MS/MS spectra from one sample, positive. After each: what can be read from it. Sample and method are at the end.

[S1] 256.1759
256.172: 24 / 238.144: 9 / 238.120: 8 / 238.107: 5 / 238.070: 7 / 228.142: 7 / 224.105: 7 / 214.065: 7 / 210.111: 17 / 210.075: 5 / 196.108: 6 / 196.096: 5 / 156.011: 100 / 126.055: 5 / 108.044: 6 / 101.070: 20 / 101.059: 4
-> Ion formula probably C10H26NO6+. Another ion of the same compound would help confirm this. Elutes at 104 s.

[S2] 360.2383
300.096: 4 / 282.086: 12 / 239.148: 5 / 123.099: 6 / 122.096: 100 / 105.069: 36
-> Ion formula probably C18H34NO6+. Estimated probability 0.78. Elutes at 132 s.
Peak assignments: 105.069 C8H9+ | 239.148 C10H23O6+ (C8H11N lost)

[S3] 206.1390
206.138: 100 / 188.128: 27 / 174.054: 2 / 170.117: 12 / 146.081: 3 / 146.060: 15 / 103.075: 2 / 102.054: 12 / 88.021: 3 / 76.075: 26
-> Likely Dexpanthenol, CC(C)(CO)C(O)C(=O)NCCCO (C9H19NO4, [M+H]+). Estimated probability 0.81. Elutes at 97 s.
Peak assignments: 76.075 C3H10NO+ (C6H10O3 lost) | 102.054 C4H8NO2+ (C5H12O2 lost) | 103.075 C5H11O2+ (C4H9NO2 lost) | 146.081 C6H12NO3+ (C3H8O lost) | 170.117 C9H16NO2+ (2 H2O lost) | 188.128 C9H18NO3+ (H2O lost) | 206.138 precursor
Chance of each structure for C9H19NO4 [M+H]+: Dexpanthenol, CC(C)(CO)C(O)C(=O)NCCCO 0.81 | something else 0.19

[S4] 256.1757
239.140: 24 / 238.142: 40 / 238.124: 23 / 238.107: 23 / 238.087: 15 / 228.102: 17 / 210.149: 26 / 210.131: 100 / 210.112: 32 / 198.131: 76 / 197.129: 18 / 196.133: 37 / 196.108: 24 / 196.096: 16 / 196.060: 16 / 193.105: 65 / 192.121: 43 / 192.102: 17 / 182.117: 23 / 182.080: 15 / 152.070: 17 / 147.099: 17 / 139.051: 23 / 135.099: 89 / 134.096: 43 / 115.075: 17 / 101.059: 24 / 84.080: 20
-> Unknown. Elutes at 133 s.

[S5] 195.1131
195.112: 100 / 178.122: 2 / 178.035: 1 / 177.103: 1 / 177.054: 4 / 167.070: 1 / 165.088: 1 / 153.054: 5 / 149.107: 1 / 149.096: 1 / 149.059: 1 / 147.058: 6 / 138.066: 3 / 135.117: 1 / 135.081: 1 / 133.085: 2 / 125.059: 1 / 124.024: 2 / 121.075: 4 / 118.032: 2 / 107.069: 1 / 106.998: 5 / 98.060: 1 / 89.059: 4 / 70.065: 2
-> Ion formula probably C10H15N2O2+. A better scan would help confirm this. Elutes at 128 s.

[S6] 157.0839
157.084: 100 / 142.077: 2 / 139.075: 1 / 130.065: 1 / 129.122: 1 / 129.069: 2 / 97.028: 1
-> Fragments with one fitting formula: 97.028 C5H5O2+. Elutes at 98 s.

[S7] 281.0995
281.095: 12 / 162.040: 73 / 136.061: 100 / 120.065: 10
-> [M+H]+ of C10H12N6O4; best candidate, uncertain: 3-hydroxy-2-(7H-purin-6-ylcarbamoylamino)butanoic acid, CC(O)C(NC(=O)Nc1ncnc2nc[nH]c12)C(=O)O. Estimated probability 0.66. Elutes at 124 s.
Peak assignments: 120.065 C4H10NO3+ (C6H3N5O lost) | 136.061 C5H6N5+ (C5H7NO4 lost) | 162.040 C6H4N5O+ (C4H9NO3 lost) | 281.095 precursor
Chance of each structure for C10H12N6O4 [M+H]+: 3-hydroxy-2-(7H-purin-6-ylcarbamoylamino)butanoic acid, CC(O)C(NC(=O)Nc1ncnc2nc[nH]c12)C(=O)O 0.66 | something else 0.34

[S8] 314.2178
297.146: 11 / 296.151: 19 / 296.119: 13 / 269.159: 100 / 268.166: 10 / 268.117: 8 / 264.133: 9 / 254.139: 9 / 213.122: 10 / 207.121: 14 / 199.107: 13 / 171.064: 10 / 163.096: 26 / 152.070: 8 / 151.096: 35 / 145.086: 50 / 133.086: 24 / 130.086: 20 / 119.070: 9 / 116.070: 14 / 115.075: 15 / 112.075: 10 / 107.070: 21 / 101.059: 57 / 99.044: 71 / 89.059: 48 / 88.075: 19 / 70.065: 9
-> Ion formula probably C13H32NO7+. Estimated probability 0.82. Elutes at 113 s.
Peak assignments: 89.059 C4H9O2+ | 99.044 C5H7O2+ | 101.059 C5H9O2+ | 107.070 C4H11O3+ | 115.075 C6H11O2+ (C7H21NO5 lost) | 119.070 C5H11O3+ (C8H21NO4 lost) | 133.086 C6H13O3+ (C7H19NO4 lost) | 145.086 C7H13O3+ (C6H19NO4 lost) | 151.096 C6H15O4+ (C7H17NO3 lost) | 152.070 C8H10NO2+ (C5H22O5 lost) | 163.096 C7H15O4+ (C6H17NO3 lost) | 171.064 C8H11O4+ (C5H21NO3 lost) | 269.159 C11H25O7+ (C2H7N lost)

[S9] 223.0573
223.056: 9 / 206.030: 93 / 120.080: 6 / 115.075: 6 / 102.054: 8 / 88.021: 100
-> [M+H]+ of C7H14N2O2S2; best candidate, uncertain: 2-amino-4-(dimethylcarbamothioylsulfanyl)butanoic acid, CN(C)C(=S)SCCC(N)C(=O)O. Likely class: Carboxylic acids and derivatives. Estimated probability 0.54. Elutes at 106 s.
Peak assignments: 88.021 C3H6NS+ (C4H9NO2S lost) | 102.054 C4H8NO2+ (C3H7NS2 lost) | 115.075 C6H11O2+ (CH4N2S2 lost) | 206.030 C7H12NO2S2+ (NH3 lost) | 223.056 precursor
Chance of each structure for C7H14N2O2S2 [M+H]+: 2-amino-4-(dimethylcarbamothioylsulfanyl)butanoic acid, CN(C)C(=S)SCCC(N)C(=O)O 0.54 | something else 0.46

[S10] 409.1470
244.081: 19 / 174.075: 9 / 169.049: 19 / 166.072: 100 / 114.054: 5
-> Candidate ion formulas, none certain: C16H21N6O7+ (94% of fragment height). If right, neutral C16H20N6O7, [M+H]+. If C16H21N6O7+: fragment formulas: 244.081 C10H14NO6+, 174.075 C7H12NO4+, 169.049 C8H9O4+, 166.072 C6H8N5O+, 114.054 C5H8NO2+. Elutes at 125 s.

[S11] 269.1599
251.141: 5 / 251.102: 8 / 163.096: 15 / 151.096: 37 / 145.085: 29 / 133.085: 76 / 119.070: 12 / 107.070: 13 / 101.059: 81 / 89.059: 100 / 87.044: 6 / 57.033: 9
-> Candidate ion formulas, none certain: C11H25O7+ (82% of fragment height). If right, neutral C11H24O7, [M+H]+. If C11H25O7+: main product ions: 163.096 C7H15O4+, 151.096 C6H15O4+, 145.085 C7H13O3+, 133.085 C6H13O3+, 119.070 C5H11O3+, 107.070 C4H11O3+, 101.059 C5H9O2+, 89.059 C4H9O2+, 87.044 C4H7O2+, 57.033 C3H5O+. Elutes at 126 s.

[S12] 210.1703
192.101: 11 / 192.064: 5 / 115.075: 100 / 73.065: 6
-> Ion formula probably C9H24NO4+. Another ion of the same compound would help confirm this. Estimated probability 0.57. Elutes at 119 s.
Peak assignments: 73.065 C4H9O+ (C5H15NO3 lost) | 115.075 C6H11O2+ (C3H13NO2 lost)

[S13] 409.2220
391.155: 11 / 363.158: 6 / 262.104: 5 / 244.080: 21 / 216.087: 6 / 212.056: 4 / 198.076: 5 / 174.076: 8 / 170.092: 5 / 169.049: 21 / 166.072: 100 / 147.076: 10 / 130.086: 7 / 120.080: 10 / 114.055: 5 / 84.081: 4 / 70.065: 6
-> Fragments with one fitting formula: 170.092 C7H12N3O2+, 169.049 C8H9O4+, 166.072 C6H8N5O+, 147.076 C5H11N2O3+, 130.086 C6H12NO2+, 120.080 C8H10N+, 114.055 C5H8NO2+, 70.065 C4H8N+. Elutes at 106 s.

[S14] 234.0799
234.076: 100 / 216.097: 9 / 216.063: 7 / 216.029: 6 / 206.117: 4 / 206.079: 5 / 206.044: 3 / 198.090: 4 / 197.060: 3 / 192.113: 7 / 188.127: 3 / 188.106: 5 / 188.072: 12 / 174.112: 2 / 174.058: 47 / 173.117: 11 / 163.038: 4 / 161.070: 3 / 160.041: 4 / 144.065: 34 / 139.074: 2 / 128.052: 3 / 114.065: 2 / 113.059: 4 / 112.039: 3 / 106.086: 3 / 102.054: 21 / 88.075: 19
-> Losses from the precursor: C2H4O2 to 174.058. Candidate ion formulas, none certain: C9H16NO4S+ (46% of fragment height). If right, neutral C9H15NO4S, [M+H]+. If C9H16NO4S+: fragment formulas: 174.112 C8H16NO3+, 174.058 C7H12NO2S+, 160.041 C6H10NO2S+, 144.065 C6H10NO3+, 139.074 C8H11O2+, 128.052 C6H10NS+, 113.059 C6H9O2+, 112.039 C5H6NO2+, 106.086 C4H12NO2+, 102.054 C4H8NO2+, 88.075 C4H10NO+. Elutes at 123 s.

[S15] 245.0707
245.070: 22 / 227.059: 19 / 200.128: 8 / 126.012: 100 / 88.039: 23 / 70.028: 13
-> [M+H]+ of C8H12N4O3S; best candidate, uncertain: CON=C(C(=O)NCCO)c1csc(N)n1. Estimated probability 0.51. Elutes at 111 s.
Peak assignments: 70.028 C3H4NO+ (C5H9N3O2S lost) | 88.039 C3H6NO2+ (C5H7N3OS lost) | 126.012 C4H4N3S+ (C4H9NO3 lost) | 227.059 C8H11N4O2S+ (H2O lost) | 245.070 precursor
Chance of each structure for C8H12N4O3S [M+H]+: CON=C(C(=O)NCCO)c1csc(N)n1 0.51 | something else 0.49

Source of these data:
Source given for the study: environmental samples
Acquired on: LTQ Orbitrap Elite
Study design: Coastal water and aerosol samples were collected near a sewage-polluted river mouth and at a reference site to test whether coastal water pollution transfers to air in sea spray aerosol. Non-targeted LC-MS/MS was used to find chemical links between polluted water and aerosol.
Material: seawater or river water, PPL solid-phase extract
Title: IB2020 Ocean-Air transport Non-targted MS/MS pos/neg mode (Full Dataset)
